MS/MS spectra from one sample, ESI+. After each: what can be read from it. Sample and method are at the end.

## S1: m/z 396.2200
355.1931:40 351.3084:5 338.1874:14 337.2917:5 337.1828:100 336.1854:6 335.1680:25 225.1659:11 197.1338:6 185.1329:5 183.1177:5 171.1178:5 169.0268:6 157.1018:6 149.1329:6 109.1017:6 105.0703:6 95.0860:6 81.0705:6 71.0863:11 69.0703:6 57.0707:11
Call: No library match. No confident formula. Low-mass fragments fit 171.1178 C13H15+, 157.1018 C12H13+, 149.1329 C11H17+, 109.1017 C8H13+, 105.0703 C8H9+, 95.0860 C7H11+, 81.0705 C6H9+, 71.0863 C5H11+, 69.0703 C5H9+, 57.0707 C4H9+. RT 7.0 min.

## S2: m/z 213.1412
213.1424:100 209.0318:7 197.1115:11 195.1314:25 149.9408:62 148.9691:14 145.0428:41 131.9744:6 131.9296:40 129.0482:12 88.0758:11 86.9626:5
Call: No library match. No confident formula. Neutral losses: H2O to 195.1314. RT 7.2 min.

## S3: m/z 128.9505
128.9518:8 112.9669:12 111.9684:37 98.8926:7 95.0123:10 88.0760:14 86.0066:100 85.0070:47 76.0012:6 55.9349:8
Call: Reads as inorganic or metal-containing ion. A better scan would help confirm this. RT 7.1 min.

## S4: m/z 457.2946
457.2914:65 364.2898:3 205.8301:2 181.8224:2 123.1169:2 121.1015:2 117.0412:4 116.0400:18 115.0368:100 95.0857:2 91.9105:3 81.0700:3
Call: Best ion formula, uncertain: C28H41O5+. A better scan would help confirm this. RT 7.0 min.

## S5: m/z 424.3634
407.3405:7 220.9343:7 133.0859:37 116.8698:5 107.1453:5 90.9768:21 89.0598:100 85.1015:12[C6H13+] 73.0656:4[C4H9O+] 71.0860:23[C5H11+] 70.0656:12 57.0703:25[C4H9+]
Call: Tentatively Laureth-5, CCCCCCCCCCCCOCCOCCOCCOCCOCCO or a related isomer (C22H46O6, [M+NH4]+). Likely class: Organooxygen compounds. RT 7.1 min.
Structure candidates for C22H46O6 [M+NH4]+, most likely first: Laureth-5, CCCCCCCCCCCCOCCOCCOCCOCCOCCO (0.66); CCCCCC(C)CCCCCOCCOCCOCCOCCOCCO (0.07); CCCCCCCCC(C)CCOCCOCCOCCOCCOCCO (0.06); CCCCCCC(C)CCCCOCCOCCOCCOCCOCCO (0.03); something else (0.18)

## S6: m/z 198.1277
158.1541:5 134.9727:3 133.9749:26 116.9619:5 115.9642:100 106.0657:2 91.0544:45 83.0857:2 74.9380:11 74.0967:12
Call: Composition C14H16N+; not identified further. Much of the strong signal is not assigned to this ion. RT 7.3 min.

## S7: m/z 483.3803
483.3821:100[C30H52NaO3+ precursor] 442.3385:5 441.3359:7[C27H46NaO3+ (loss of C3H6)] 332.2653:1 331.2605:15[C20H36NaO2+] 313.2487:12 193.1201:17[C10H18NaO2+] 191.1027:1 176.1555:1 150.8749:1 64.9779:2
Call: Best ion formula, uncertain: C30H52NaO3+. A better scan would help confirm this. RT 7.4 min.

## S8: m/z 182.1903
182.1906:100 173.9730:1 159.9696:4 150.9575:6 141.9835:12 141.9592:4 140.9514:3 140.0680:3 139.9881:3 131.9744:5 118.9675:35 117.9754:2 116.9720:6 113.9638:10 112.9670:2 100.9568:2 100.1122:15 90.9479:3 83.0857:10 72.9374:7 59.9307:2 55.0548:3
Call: Composition C12H24N+; not identified further. RT 7.2 min.

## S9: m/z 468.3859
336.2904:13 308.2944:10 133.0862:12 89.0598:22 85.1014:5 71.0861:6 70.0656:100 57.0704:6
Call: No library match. No confident formula. Low-mass fragments fit 133.0862 C6H13O3+, 89.0598 C4H9O2+, 85.1014 C6H13+, 71.0861 C5H11+, 70.0656 C4H8N+, 57.0704 C4H9+. Commonly read as 89.0598 (polyethylene glycol unit), 70.0656 (proline immonium), though other structures fit. RT 7.1 min.

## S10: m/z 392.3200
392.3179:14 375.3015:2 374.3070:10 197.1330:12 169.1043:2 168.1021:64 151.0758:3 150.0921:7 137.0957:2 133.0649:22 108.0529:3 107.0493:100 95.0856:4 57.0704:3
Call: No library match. Tentative formulas, best first: C21H46NO3S+, score 0.19. Low-mass fragments fit 150.0921 C9H12NO+, 107.0493 C7H7O+. RT 7.0 min.

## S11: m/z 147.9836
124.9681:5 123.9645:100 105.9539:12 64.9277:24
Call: Reads as inorganic or metal-containing ion. RT 7.1 min.

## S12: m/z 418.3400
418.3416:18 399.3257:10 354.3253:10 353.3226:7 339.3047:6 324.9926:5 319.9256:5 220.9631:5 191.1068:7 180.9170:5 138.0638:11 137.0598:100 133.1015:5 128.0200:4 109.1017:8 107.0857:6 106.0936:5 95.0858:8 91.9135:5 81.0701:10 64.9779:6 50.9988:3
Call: Best ion formula, uncertain: C27H45O3+. What was isolated is the M+1 isotope of that ion. RT 7.3 min.

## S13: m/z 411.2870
411.2867:100[C25H40NaO3+ precursor] 327.2299:9[C20H32NaO2+ (loss of C5H8O)] 259.1671:19[C15H24NaO2+] 175.1093:1[C10H16NaO+] 166.1301:1 92.1108:1 90.9765:1 80.9479:2 58.0124:1
Call: Best ion formula, uncertain: C25H40NaO3+. A better scan would help confirm this. RT 7.4 min.

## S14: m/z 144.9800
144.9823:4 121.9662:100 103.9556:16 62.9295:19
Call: Reads as inorganic or metal-containing ion. A better scan would help confirm this. RT 7.3 min.

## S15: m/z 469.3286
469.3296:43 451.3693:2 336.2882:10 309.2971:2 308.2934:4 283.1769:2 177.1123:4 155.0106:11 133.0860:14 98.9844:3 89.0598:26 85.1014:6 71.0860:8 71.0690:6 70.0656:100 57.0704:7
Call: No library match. No confident formula. Low-mass fragments fit 89.0598 C4H9O2+, 85.1014 C6H13+, 71.0860 C5H11+, 70.0656 C4H8N+, 57.0704 C4H9+. Commonly read as 89.0598 (polyethylene glycol unit), 70.0656 (proline immonium), though other structures fit. RT 7.1 min.

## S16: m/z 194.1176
194.1178:100[C11H16NO2+ precursor] 148.9774:6 136.0475:3 135.0441:60[C8H7O2+ (loss of C3H9N)] 130.9891:3 130.9776:4 130.9665:4 129.9789:8 112.9786:5 112.9668:11 111.9685:17 107.0493:3[C7H7O+ (loss of C4H9NO)] 71.9521:10 71.9406:3 70.9421:2 58.0657:20[C3H8N+]
Call: Likely formula C11H16NO2 ([M]+, ion C11H16NO2+). RT 7.4 min.
Structure candidates for C11H16NO2 [M]+, most likely first: (4-carboxyphenyl)methyl-trimethylazanium, C[N+](C)(C)Cc1ccc(C(=O)O)cc1 (0.53); something else (0.47)

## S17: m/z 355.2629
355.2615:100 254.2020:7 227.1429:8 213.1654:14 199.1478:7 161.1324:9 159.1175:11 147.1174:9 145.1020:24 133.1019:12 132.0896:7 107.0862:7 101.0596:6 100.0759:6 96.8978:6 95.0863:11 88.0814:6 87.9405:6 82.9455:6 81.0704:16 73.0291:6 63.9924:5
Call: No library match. No confident formula. Low-mass fragments fit 161.1324 C12H17+, 159.1175 C12H15+, 147.1174 C11H15+, 145.1020 C11H13+, 133.1019 C10H13+, 107.0862 C8H11+, 100.0759 C5H10NO+, 95.0863 C7H11+, 81.0704 C6H9+, 73.0291 C3H5O2+. RT 7.4 min.

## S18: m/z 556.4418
369.4382:7 216.9239:6 177.1124:10[C8H17O4+] 156.8099:4 151.0399:5[C8H7O3+] 133.0860:44[C6H13O3+] 90.9767:7 89.0599:100[C4H9O2+] 85.1014:11[C6H13+] 80.9483:5 73.0649:5[C4H9O+] 71.0860:23[C5H11+] 57.9494:4 57.0705:25[C4H9+]
Call: Likely Octaethylene glycol monododecyl ether, CCCCCCCCCCCCOCCOCCOCCOCCOCCOCCOCCOCCO or a close isomer (C28H58O9, [M+NH4]+). Likely class: Organooxygen compounds. RT 7.1 min.
Structure candidates for C28H58O9 [M+NH4]+, most likely first: Octaethylene glycol monododecyl ether, CCCCCCCCCCCCOCCOCCOCCOCCOCCOCCOCCOCCO (0.73); something else (0.27)

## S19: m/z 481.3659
481.3665:100[C30H50NaO3+ precursor] 441.3361:7 439.3155:2 329.2454:26[C20H34NaO2+] 313.2514:8[C20H34NaO+] 191.1044:34[C10H16NaO2+] 151.8653:2 115.0370:4[C3H8NaO3+] 91.9138:2 90.8753:2 83.0494:2[C5H7O+] 51.9093:1
Call: Best ion formula, uncertain: C30H50NaO3+. RT 7.2 min.

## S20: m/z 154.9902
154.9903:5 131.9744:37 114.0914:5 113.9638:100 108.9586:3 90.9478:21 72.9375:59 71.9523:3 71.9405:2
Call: Reads as inorganic or metal-containing ion. RT 7.1 min.

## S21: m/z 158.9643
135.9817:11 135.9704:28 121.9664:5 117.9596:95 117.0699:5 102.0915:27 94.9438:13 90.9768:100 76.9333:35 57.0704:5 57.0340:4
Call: Reads as inorganic or metal-containing ion. RT 7.1 min.

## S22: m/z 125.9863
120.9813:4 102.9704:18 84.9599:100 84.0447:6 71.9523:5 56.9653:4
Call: Probably not a sample metabolite as such: calcium adduct ion, CaC3H4NO2+. RT 7.1 min.

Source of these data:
Species: Rattus norvegicus
Mass spectrometer: Q Exactive
Preparation in this study: Fecal extracts analysed by reversed-phase C18 LC-MS/MS on a Q Exactive in positive mode.
Treatment: prebiotic diet
Setting: chronic disruption of rhythms
Material: feces
Study: ONR Primary - Rat - fecal
